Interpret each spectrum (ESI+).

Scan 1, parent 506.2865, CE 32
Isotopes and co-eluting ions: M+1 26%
strong (>30%): 110.0715 [C5H8N3+] 506.2867 [precursor]
medium (5-30%): 156.0771 [C6H10N3O2+] 460.2812 [C25H38N3O5+ (loss of CH2O2)]
weak (<5%): 72.0812 83.0605 [C4H7N2+] 84.0447 93.0451 95.0605 [C5H7N2+] 112.0871 [C5H10N3+] 185.0967 442.2704 [C25H36N3O4+ (loss of CH2O2 + H2O)] 462.2990 488.2732
What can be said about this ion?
C26H40N3O7+; most likely C26H39N3O7 as [M+H]+. No structure assigned. Confidence 0.86. RT = 6.8 min

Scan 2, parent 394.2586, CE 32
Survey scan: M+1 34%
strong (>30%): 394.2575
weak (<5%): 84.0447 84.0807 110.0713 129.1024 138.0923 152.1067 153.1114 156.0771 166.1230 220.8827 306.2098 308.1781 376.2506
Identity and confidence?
Tentative composition C22H36NO5+. RT = 6.8 min

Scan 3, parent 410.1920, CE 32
strong (>30%): 70.0653 [C4H8N+] 72.0806 [C4H10N+] 84.0813 [C5H10N+] 110.0718 [C5H8N3+] 129.1024 [C6H13N2O+] 136.0759 [C8H10NO+]
medium (5-30%): 84.0446 [C4H6NO+] 86.0968 [C5H12N+] 110.0961 [C7H12N+] 156.0812 [C11H10N+] 202.8713
What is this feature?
C19H28N3O7+; most likely C19H27N3O7 as [M+H]+. No structure assigned. This scan alone may not settle the call. Confidence 0.81. RT = 6.8 min

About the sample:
Source: Homo sapiens
Acquired on: Thermo Q Exactive HF-X Orbitrap
Material: seminal plasma
Clinical group: low semen quality
Birth outcome: Not-live birth
This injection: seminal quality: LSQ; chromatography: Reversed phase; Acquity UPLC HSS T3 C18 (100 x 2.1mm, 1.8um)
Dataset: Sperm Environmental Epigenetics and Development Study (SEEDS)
